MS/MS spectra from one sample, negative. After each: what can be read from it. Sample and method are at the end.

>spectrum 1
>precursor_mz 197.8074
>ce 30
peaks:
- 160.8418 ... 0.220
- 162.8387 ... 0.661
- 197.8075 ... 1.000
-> Likely inorganic or metal-containing ion. A better scan would help confirm this. (p = 0.78). RT 239 s.

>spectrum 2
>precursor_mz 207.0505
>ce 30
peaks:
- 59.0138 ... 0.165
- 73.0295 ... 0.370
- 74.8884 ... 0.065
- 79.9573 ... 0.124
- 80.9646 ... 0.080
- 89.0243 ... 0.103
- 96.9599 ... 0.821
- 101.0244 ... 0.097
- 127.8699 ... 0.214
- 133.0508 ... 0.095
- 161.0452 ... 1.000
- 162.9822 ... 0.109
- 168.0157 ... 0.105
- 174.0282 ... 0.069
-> Ion formula C7H11O7-; adduct and structure open. A better scan would help confirm this. (p = 0.97). RT 239 s.
Peak formulas, by exact mass: 59.0138 C2H3O2- | 73.0295 C3H5O2- | 89.0243 C3H5O3- | 101.0244 C4H5O3- | 133.0508 C5H9O4- | 161.0452 C6H9O5-

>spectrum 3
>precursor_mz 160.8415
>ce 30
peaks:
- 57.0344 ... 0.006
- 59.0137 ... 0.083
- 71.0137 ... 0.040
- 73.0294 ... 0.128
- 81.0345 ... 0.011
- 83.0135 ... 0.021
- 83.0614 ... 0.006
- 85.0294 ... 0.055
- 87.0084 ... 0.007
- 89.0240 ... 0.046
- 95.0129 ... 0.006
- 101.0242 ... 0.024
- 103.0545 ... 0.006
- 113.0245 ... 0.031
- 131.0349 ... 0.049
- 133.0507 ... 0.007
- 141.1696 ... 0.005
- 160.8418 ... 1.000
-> No annotation. RT 240 s.

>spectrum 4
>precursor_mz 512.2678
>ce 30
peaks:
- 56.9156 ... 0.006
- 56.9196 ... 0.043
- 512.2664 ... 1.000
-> Tentative composition C26H42NO7S-. Another ion of the same compound would help confirm this. RT 240 s.

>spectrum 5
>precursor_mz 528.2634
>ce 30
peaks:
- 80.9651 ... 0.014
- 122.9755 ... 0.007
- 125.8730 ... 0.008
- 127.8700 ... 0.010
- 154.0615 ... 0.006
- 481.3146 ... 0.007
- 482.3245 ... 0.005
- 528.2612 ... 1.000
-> Tentative composition C26H42NO8S-. A better scan would help confirm this. RT 241 s.

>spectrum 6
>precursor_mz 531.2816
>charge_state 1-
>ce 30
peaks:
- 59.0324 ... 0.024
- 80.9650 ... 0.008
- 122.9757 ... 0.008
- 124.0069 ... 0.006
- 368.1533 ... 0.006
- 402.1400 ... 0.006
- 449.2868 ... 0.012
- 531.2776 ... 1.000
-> Tentative composition C26H43O11-. Another ion of the same compound would help confirm this. RT 241 s.

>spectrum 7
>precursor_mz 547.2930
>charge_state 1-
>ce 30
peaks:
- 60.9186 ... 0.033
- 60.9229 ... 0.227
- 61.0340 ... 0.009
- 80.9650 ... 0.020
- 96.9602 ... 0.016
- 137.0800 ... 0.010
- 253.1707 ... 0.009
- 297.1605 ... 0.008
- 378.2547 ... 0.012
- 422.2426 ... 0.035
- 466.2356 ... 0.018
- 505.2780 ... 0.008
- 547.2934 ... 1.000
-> Tentative composition C27H49O7P2-. A better scan would help confirm this. RT 241 s.

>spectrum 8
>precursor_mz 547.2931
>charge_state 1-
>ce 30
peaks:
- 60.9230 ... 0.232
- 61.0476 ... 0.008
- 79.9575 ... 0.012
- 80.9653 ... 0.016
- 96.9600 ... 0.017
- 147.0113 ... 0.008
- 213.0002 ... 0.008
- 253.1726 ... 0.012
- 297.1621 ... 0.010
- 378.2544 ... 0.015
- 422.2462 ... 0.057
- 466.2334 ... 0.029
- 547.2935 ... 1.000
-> Tentative composition C27H49O7P2-. A better scan would help confirm this. RT 241 s.

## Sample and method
Source: Mus musculus
MS platform: Thermo Orbitrap Exploris 120
Sample: material: ileal contents; time: 8 weeks; treatment: saline control (gavage); extract: 80% methanol-water; dose: 0 mg/kg; strain: C57BL/6J
Data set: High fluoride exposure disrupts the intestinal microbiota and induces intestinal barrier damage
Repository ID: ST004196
